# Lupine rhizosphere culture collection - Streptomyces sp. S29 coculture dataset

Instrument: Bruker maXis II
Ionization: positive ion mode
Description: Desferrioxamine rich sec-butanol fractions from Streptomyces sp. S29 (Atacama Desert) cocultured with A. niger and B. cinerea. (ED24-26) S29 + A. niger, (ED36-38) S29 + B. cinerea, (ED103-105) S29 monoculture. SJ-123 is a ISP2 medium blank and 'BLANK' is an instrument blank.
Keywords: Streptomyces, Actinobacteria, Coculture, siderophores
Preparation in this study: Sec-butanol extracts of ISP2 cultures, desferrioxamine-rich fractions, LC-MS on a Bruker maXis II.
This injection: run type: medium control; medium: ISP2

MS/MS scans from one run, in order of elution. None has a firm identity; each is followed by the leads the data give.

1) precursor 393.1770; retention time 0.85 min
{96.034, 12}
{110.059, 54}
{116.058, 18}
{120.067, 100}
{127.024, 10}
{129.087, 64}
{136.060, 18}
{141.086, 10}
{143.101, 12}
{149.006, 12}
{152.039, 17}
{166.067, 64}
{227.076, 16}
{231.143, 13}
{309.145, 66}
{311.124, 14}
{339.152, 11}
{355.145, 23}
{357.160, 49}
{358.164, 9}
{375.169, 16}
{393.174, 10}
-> No confident formula. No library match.

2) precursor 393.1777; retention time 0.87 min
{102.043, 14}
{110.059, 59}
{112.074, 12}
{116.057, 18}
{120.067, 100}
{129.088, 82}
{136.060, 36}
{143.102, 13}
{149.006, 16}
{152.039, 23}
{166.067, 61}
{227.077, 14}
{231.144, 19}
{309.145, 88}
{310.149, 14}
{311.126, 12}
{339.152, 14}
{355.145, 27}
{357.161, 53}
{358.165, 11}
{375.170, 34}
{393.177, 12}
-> No confident formula. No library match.

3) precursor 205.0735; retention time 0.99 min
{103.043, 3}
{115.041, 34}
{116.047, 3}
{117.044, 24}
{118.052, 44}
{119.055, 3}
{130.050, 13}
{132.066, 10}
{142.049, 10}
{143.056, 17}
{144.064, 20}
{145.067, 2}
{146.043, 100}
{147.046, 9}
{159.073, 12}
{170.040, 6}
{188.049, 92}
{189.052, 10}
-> Small ions: 117.044 C7H5N2+. No confident formula. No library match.

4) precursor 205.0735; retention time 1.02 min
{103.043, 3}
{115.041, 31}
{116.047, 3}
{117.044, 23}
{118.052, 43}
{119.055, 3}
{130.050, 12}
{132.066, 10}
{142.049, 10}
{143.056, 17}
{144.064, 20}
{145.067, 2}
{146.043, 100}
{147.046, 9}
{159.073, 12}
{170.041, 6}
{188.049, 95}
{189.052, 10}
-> No confident formula. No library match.

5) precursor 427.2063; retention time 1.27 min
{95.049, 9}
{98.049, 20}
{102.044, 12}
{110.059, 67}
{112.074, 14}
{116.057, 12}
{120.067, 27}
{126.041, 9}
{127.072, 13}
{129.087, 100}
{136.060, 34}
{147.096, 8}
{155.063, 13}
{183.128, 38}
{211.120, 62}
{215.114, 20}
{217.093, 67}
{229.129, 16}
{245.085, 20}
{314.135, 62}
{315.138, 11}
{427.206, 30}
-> Small ions: 95.049 C6H7O+. No confident formula. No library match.

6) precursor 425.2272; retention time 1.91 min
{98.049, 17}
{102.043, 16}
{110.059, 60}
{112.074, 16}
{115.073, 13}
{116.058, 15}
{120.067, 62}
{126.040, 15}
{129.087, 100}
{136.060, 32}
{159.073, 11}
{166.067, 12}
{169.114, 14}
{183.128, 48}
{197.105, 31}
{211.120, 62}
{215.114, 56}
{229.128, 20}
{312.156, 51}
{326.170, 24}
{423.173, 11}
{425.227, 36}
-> No confident formula. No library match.

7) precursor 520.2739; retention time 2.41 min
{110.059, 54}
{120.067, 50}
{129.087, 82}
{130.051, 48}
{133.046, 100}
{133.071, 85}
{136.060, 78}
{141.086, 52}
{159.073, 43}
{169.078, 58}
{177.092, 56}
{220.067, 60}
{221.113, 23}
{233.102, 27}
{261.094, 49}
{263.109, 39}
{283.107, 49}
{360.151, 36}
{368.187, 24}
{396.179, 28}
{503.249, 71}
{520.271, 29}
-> Small ions: 130.051 C5H8NO3+. No confident formula. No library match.

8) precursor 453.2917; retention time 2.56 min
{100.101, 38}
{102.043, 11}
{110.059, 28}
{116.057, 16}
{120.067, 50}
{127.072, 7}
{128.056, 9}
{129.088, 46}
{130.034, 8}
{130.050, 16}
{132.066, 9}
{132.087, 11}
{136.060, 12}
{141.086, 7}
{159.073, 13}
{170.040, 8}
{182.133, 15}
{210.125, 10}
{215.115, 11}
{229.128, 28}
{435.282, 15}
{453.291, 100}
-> Small ions: 132.066 C5H10NO3+, 130.050 C5H8NO3+. No confident formula. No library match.
